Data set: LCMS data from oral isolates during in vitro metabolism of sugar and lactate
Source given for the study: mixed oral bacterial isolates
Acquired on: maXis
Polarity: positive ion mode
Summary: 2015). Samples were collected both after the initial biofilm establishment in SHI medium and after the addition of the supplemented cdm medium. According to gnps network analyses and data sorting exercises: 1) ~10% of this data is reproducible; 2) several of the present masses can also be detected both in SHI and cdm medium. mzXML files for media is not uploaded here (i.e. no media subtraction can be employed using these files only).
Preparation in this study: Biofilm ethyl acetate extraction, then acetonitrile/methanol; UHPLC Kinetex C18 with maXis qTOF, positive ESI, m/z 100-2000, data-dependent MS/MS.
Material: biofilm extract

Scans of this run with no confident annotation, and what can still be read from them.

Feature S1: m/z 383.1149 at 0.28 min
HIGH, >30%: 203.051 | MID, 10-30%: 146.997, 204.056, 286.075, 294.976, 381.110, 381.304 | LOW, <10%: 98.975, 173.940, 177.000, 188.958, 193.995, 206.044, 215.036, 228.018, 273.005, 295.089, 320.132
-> Tentative composition C12H24NaO12+. A better scan would help confirm this.
Peak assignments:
  m/z 177.000 C3H6NaO7+
  m/z 203.051 C6H12NaO6+

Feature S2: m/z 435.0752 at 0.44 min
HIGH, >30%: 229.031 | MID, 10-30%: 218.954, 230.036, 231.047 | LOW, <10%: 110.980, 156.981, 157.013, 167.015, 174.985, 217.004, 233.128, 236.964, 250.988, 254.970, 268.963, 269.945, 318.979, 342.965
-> Tentative composition C14H20NaO14+. A better scan would help confirm this.
Peak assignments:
  m/z 157.013 C6H5O5+
  m/z 174.985 C3H4NaO7+
  m/z 229.031 C7H10NaO7+
  m/z 250.988 C3H7O13+

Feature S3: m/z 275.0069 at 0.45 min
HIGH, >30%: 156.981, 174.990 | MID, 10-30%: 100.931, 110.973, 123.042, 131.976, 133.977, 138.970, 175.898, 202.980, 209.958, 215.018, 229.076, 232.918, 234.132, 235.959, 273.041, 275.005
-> Likely metal adduct ion. A better scan would help confirm this.

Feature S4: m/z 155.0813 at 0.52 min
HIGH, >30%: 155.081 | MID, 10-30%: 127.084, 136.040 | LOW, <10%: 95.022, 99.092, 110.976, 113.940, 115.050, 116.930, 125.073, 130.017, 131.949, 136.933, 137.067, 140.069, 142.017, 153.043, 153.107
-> The ion is C7H11N2O2+. A better scan would help confirm this.

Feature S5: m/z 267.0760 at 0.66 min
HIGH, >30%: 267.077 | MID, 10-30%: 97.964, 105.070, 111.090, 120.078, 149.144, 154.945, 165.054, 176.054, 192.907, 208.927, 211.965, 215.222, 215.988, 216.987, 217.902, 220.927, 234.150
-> Tentative composition C10H16N2NaO3S+. A better scan would help confirm this.

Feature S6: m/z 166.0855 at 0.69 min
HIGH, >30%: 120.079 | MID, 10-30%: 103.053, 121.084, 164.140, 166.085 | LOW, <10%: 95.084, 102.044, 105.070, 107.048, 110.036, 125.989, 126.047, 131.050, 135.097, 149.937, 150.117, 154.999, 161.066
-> Ion C9H12NO2+, likely [M+H]+ of C9H11NO2; structure open.
Peak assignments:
  m/z 95.084 C7H11+ (loss of C2HNO2)
  m/z 103.053 C8H7+ (loss of CH5NO2)
  m/z 105.070 C8H9+ (loss of CH3NO2)
  m/z 107.048 C7H7O+ (loss of C2H5NO)
  m/z 120.079 C8H10N+ (loss of CH2O2)
  m/z 131.050 C9H7O+ (loss of H2O + NH3)
  m/z 166.085 C9H12NO2+ precursor

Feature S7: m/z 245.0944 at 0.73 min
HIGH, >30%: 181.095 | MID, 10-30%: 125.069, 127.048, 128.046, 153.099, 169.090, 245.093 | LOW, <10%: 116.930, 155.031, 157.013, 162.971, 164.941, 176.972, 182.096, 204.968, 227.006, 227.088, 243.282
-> Ion C10H17N2O3S+, likely [M+H]+ of C10H16N2O3S; structure open. A better scan would help confirm this.
Possible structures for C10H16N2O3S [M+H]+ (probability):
  Cyclo(L-Pro-OMet), C[S+]([O-])CCC1NC(=O)C2CCCN2C1=O: 0.15
  other: 0.85
Peak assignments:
  m/z 125.069 C6H9N2O+
  m/z 127.048 C5H7N2O2+
  m/z 181.095 C9H13N2O2+ (loss of CH4OS)
  m/z 245.093 C10H17N2O3S+ precursor

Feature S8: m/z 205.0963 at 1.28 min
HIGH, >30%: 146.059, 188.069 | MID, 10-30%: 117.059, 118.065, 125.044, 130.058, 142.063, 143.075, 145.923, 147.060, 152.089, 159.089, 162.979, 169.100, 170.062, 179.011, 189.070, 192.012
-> Tentative composition C11H13N2O2+.

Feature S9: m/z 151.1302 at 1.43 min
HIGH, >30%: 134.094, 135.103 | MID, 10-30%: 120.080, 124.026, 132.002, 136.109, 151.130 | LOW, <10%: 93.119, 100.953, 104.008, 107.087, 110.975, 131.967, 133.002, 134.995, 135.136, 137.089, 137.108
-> No annotation.

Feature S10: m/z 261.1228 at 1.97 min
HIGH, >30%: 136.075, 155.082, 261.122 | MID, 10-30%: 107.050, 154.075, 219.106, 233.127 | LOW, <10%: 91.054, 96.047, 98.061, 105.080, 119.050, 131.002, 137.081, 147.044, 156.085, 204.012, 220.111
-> Tentatively cyclo(tyrosyl-prolyl), O=C1NC(Cc2ccc(O)cc2)C(=O)N2CCCC12 or a related isomer (C14H16N2O3, [M+H]+). Likely class: Carboxylic acids and derivatives.
Possible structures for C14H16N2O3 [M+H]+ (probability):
  cyclo(tyrosyl-prolyl), O=C1NC(Cc2ccc(O)cc2)C(=O)N2CCCC12: 0.58
  other: 0.42
Peak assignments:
  m/z 91.054 C7H7+
  m/z 98.061 C5H8NO+
  m/z 107.050 C7H7O+
  m/z 119.050 C8H7O+
  m/z 136.075 C8H10NO+
  m/z 147.044 C9H7O2+
  m/z 155.082 C7H11N2O2+
  m/z 233.127 C13H17N2O2+ (loss of CO)
  m/z 261.122 C14H17N2O3+ precursor

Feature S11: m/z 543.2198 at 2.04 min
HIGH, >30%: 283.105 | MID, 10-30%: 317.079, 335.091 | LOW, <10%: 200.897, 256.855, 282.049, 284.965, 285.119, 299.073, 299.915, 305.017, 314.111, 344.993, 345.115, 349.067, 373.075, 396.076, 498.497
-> The ion is C28H32N4NaO6+. A better scan would help confirm this.
Peak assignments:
  m/z 373.075 C19H14N2NaO5+

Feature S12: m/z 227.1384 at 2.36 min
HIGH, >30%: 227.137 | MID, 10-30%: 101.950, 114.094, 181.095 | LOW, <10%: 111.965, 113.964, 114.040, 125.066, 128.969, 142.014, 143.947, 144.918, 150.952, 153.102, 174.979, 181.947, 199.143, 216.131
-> The ion is C11H19N2O3+. A better scan would help confirm this.

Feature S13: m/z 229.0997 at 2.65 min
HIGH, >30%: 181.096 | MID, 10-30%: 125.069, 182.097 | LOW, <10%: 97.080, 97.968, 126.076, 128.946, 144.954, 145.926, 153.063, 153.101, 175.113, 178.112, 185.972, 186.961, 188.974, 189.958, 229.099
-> Tentatively cyclo(methionylpropyl), CSCCC1NC(=O)C2CCCN2C1=O or a related isomer (C10H16N2O2S, [M+H]+). A better scan would help confirm this.
Possible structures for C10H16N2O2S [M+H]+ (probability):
  cyclo(methionylpropyl), CSCCC1NC(=O)C2CCCN2C1=O: 0.55
  other: 0.45
Peak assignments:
  m/z 125.069 C6H9N2O+
  m/z 153.101 C8H13N2O+ (loss of C2H4OS)
  m/z 181.096 C9H13N2O2+ (loss of CH4S)
  m/z 229.099 C10H17N2O2S+ precursor

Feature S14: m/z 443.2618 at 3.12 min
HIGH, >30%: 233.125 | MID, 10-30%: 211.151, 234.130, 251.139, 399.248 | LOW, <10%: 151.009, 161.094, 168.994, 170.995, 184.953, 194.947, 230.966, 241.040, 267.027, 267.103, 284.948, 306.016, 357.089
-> The ion is C22H36N4NaO4+. A better scan would help confirm this.
Peak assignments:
  m/z 211.151 C8H20N4NaO+
  m/z 267.103 C9H16N4NaO4+

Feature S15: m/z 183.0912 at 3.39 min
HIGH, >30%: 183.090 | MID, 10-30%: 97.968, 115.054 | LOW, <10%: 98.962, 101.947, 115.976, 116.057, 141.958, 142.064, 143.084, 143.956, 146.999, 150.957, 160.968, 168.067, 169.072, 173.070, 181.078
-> Tentative composition C12H11N2+.

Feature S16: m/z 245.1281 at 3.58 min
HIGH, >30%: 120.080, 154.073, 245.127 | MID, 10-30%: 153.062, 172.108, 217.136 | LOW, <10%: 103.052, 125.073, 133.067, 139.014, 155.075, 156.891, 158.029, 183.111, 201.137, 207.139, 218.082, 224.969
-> The ion is C14H17N2O2+. A better scan would help confirm this.
Possible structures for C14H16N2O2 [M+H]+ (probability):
  cyclo(L-Phe-D-Pro), O=C1NC(Cc2ccccc2)C(=O)N2CCCC12: 0.21
  other: 0.79
Peak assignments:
  m/z 103.052 C8H7+
  m/z 120.080 C8H10N+
  m/z 201.137 C13H17N2+ (loss of CO2)
  m/z 217.136 C13H17N2O+ (loss of CO)
  m/z 245.127 C14H17N2O2+ precursor

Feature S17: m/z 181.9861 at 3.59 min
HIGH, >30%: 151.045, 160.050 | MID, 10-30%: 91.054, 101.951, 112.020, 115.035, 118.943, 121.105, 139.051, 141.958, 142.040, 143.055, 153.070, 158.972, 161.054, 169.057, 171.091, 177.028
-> No annotation.

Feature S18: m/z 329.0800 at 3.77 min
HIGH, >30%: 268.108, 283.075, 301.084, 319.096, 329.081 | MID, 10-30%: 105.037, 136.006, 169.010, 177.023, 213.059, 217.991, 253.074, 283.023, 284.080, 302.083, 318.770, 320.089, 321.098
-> Precursor loses CO to 301.084, CH2O2 to 283.075.

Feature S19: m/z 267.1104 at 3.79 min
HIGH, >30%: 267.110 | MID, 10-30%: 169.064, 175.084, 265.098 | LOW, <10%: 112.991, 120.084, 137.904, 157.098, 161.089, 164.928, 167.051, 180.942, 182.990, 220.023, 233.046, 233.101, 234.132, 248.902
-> The ion is C14H16N2NaO2+. This ion alone may not settle the call.

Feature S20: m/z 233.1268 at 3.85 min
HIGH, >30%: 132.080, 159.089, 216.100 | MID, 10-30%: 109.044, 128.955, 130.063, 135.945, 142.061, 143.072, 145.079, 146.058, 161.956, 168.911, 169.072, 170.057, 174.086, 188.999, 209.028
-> The ion is C13H17N2O2+. A better scan would help confirm this. Some main peaks are unassigned, so the spectrum may be mixed.

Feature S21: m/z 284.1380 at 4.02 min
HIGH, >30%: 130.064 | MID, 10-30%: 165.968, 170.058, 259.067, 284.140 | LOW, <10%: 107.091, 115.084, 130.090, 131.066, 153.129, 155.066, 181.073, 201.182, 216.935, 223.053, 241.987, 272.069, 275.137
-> [M+H]+ of C16H17N3O2; probably cyclo(L-Trp-L-Pro), O=C1NC(Cc2c[nH]c3ccccc23)C(=O)N2CCCC12 or a near isomer. Likely class: Carboxylic acids and derivatives. A better scan would help confirm this.
Possible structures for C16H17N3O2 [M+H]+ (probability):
  cyclo(L-Trp-L-Pro), O=C1NC(Cc2c[nH]c3ccccc23)C(=O)N2CCCC12: 0.90
  other: 0.10
Peak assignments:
  m/z 130.064 C9H8N+
  m/z 170.058 C11H8NO+
  m/z 284.140 C16H18N3O2+ precursor

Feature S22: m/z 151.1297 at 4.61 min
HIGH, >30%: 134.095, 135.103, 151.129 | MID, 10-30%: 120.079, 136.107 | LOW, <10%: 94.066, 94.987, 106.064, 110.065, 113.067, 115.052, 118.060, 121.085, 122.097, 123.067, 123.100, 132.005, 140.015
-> Unassigned.

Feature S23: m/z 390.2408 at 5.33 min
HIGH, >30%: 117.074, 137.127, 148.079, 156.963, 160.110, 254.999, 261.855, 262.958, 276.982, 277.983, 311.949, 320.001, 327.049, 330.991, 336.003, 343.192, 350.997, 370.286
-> Tentative composition C21H32N3O4+. A better scan would help confirm this. Some main peaks are unassigned, so the spectrum may be mixed.

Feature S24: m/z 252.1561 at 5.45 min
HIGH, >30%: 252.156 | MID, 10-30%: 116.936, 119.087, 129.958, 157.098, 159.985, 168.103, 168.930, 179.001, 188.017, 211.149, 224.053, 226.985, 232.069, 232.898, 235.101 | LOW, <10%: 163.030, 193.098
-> Tentative composition C12H23NNaO3+. This ion alone may not settle the call. Some main peaks are unassigned, so the spectrum may be mixed.

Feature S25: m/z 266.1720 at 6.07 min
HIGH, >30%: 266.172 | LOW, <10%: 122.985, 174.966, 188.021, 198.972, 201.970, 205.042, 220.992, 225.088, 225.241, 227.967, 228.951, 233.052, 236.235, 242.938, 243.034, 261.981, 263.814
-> The ion is C13H25NNaO3+. This ion alone may not settle the call.
